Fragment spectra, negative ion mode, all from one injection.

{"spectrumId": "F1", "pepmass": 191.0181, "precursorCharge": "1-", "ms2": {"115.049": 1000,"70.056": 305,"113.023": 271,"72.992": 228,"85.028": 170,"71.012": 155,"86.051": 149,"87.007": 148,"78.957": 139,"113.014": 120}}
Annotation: Tentative composition C6H7O7-. A better scan would help confirm this. Much of the strong signal is not assigned to this ion. RT = 8.7 min Energy setting: 35.

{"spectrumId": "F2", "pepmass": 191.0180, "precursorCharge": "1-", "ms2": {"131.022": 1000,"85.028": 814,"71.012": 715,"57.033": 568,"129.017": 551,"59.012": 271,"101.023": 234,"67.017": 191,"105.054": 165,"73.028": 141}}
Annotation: Tentative composition C6H7O7-. A better scan would help confirm this. Much of the strong signal is not assigned to this ion. RT = 5.4 min Energy setting: 35.

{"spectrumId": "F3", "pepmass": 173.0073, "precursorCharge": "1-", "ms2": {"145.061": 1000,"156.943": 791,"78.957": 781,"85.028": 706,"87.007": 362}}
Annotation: Ion formula C6H5O6-; adduct and structure open. A better scan would help confirm this. Much of the strong signal is not assigned to this ion. RT = 5.8 min Energy setting: 35.

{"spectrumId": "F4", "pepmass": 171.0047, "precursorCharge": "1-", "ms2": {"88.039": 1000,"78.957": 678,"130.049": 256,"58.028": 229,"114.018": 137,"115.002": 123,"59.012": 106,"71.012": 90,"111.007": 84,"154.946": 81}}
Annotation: Ion formula C3H8O6P-; adduct and structure open. A better scan would help confirm this. Much of the strong signal is not assigned to this ion. RT = 8.6 min Energy setting: 35.

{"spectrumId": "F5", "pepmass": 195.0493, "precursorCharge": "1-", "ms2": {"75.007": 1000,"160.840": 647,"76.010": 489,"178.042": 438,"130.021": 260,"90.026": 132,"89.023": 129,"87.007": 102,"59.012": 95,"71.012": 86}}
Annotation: Ion formula C6H11O7-; adduct and structure open. A better scan would help confirm this. Much of the strong signal is not assigned to this ion. RT = 6.8 min Energy setting: 35.

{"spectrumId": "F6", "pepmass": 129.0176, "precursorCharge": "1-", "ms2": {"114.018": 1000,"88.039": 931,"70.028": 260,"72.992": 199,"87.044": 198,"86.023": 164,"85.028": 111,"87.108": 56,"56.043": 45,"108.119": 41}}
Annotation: Ion formula C5H5O4-; adduct and structure open. A better scan would help confirm this. Much of the strong signal is not assigned to this ion. RT = 6.1 min Energy setting: 35.

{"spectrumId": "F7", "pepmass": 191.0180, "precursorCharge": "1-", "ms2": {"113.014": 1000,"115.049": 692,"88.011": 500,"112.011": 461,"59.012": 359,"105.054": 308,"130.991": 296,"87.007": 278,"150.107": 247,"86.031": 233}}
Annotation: Ion formula C6H7O7-; adduct and structure open. A better scan would help confirm this. Much of the strong signal is not assigned to this ion. RT = 9.5 min Energy setting: 35.

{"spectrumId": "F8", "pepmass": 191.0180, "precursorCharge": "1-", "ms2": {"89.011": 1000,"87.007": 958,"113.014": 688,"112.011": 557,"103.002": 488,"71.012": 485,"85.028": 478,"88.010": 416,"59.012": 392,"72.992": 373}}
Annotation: Tentative composition C6H7O7-. Much of the strong signal is not assigned to this ion. RT = 7.6 min Energy setting: 35.

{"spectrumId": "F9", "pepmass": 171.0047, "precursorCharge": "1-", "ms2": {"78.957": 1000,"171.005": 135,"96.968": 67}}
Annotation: Likely formula C3H9O6P ([M-H]-, ion C3H8O6P-). Much of the strong signal is not assigned to this ion. RT = 8.1 min Energy setting: 35.

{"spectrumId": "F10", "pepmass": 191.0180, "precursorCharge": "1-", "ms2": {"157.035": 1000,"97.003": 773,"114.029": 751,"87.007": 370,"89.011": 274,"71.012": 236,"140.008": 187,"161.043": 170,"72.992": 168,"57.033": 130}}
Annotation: Ion formula C6H7O7-; adduct and structure open. A better scan would help confirm this. Much of the strong signal is not assigned to this ion. RT = 6.9 min Energy setting: 35.

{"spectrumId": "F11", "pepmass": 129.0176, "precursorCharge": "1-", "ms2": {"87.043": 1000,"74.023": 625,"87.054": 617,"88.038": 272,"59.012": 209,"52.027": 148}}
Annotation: Tentative composition C5H5O4-. A better scan would help confirm this. Much of the strong signal is not assigned to this ion. RT = 6.6 min Energy setting: 35.

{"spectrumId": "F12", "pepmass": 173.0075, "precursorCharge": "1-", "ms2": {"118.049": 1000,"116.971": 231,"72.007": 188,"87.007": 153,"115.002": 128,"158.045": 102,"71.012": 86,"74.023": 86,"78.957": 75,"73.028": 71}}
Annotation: Ion formula C6H5O6-; adduct and structure open. A better scan would help confirm this. Much of the strong signal is not assigned to this ion. RT = 6.7 min Energy setting: 35.

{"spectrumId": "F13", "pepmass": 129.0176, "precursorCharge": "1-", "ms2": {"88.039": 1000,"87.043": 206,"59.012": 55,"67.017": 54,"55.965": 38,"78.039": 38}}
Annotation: Ion formula C5H5O4-; adduct and structure open. A better scan would help confirm this. Much of the strong signal is not assigned to this ion. RT = 5.7 min Energy setting: 35.

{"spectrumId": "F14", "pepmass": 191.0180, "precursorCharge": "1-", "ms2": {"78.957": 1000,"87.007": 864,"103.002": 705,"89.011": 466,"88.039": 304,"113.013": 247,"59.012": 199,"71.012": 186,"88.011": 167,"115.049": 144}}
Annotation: Ion formula C6H7O7-; adduct and structure open. A better scan would help confirm this. Much of the strong signal is not assigned to this ion. RT = 8.2 min Energy setting: 35.

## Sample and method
Species: Mus musculus
Instrument: Thermo Q Exactive Orbitrap
Preparation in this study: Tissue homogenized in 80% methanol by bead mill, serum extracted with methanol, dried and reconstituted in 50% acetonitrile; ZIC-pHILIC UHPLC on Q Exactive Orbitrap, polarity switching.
Treatment: 13C-glucose infusion of dam for 3 hours
Genotype: wild type dam
Health: normal pregnancy (euglycemic)
Material: fetal brain
Time: embryonic day 18
Data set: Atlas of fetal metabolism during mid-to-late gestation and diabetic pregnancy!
